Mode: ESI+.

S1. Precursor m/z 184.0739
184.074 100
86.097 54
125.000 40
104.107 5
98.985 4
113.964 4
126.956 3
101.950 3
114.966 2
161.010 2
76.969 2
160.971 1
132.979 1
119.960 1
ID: Ion formula C5H15NO4P+; adduct and structure open. This scan alone may not settle the call. Retention 45 s.
Peak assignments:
- 86.097 = C5H12N+ loss of H3PO4
- 98.985 = H4O4P+ loss of C5H11N
- 104.107 = C5H14NO+ loss of HPO3
- 125.000 = C2H6O4P+ loss of C3H9N
- 184.074 = C5H15NO4P+ (precursor)

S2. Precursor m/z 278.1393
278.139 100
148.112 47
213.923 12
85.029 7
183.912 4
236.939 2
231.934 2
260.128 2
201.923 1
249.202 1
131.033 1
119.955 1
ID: C15H20NO4+; most likely C15H19NO4 as [M+H]+. No structure assigned. This scan alone may not settle the call. Retention 167 s.
Peak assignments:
- 85.029 = C4H5O2+
- 148.112 = C10H14N+
- 278.139 = C15H20NO4+ (precursor)

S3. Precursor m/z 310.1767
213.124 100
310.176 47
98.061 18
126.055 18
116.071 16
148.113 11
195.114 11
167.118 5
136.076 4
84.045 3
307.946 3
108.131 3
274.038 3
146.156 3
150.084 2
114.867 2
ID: Tentatively H-Lys-Tyr-OH, NCCCCC(N)C(=O)NC(Cc1ccc(O)cc1)C(=O)O or a related isomer (C15H23N3O4, [M+H]+). Likely class: Carboxylic acids and derivatives. This scan alone may not settle the call. Retention 39 s.
Peak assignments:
- 98.061 = C5H8NO+
- 116.071 = C5H10NO2+
- 126.055 = C6H8NO2+
- 136.076 = C8H10NO+
- 148.113 = C10H14N+
- 167.118 = C9H15N2O+
- 195.114 = C10H15N2O2+
- 213.124 = C10H17N2O3+ loss of C5H7NO
- 310.176 = C15H24N3O4+ (precursor)
Possible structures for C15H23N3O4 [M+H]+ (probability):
- H-Lys-Tyr-OH, NCCCCC(N)C(=O)NC(Cc1ccc(O)cc1)C(=O)O 0.35
- tyrosyllysine, NCCCCC(NC(=O)C(N)Cc1ccc(O)cc1)C(=O)O 0.14
- none of these 0.51

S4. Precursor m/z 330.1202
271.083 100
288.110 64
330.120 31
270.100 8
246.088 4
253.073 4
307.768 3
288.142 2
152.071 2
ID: Best ion formula, uncertain: C15H16N5O4+. Retention 82 s.

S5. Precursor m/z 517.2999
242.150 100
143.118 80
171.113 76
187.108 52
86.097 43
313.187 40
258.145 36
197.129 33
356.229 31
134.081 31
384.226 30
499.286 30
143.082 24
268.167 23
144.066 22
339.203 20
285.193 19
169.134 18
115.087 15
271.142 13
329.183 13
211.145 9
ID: By mass alone: 171.113 C8H15N2O2+, 169.134 C9H17N2O+, 144.066 C6H10NO3+, 143.118 C7H15N2O+, 134.081 C5H12NO3+, 115.087 C5H11N2O+, 86.097 C5H12N+. Possible markers: 86.097 (leucine or isoleucine immonium). Retention 157 s.

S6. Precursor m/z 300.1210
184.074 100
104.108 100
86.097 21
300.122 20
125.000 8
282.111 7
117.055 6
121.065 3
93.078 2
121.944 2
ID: Probably LPC 2:0, C10H22NO7P, as [M+H]+. Retention 49 s.
Peak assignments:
- 86.097 = C5H12N+
- 104.108 = C5H14NO+
- 117.055 = C5H9O3+
- 125.000 = C2H6O4P+
- 184.074 = C5H15NO4P+
- 282.111 = C10H21NO6P+ loss of H2O
- 300.122 = C10H23NO7P+ (precursor)

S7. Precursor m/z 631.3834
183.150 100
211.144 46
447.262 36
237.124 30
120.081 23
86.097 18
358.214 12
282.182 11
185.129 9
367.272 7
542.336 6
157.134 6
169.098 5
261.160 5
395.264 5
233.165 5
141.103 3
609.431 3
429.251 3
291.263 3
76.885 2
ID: By mass alone: 157.134 C8H17N2O+, 120.081 C8H10N+, 86.097 C5H12N+. Possible markers: 120.081 (phenylalanine immonium), 86.097 (leucine or isoleucine immonium). Retention 201 s.

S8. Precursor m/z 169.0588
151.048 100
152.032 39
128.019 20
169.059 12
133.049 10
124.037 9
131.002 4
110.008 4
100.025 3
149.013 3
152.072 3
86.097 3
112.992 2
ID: Likely Glutamine, NC(=O)CCC(N)C(=O)O (C5H10N2O3, [M+Na]+). Likely class: Carboxylic acids and derivatives. This scan alone may not settle the call. Retention 36 s.
Peak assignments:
- 124.037 = C4H7NNaO2+ loss of CH3NO
- 151.048 = C5H8N2NaO2+ loss of H2O
- 152.032 = C5H7NNaO3+ loss of NH3
- 169.059 = C5H10N2NaO3+ (precursor)
Possible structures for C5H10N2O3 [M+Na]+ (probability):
- Glutamine, NC(=O)CCC(N)C(=O)O 0.87
- none of these 0.13

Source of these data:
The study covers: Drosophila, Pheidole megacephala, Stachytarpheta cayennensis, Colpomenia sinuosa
Instrument: Q Exactive
Latitude and longitude as deposited: 21.63 N, 158.05 W
Material: insect
Extract: methanol-water (4:1)
Method: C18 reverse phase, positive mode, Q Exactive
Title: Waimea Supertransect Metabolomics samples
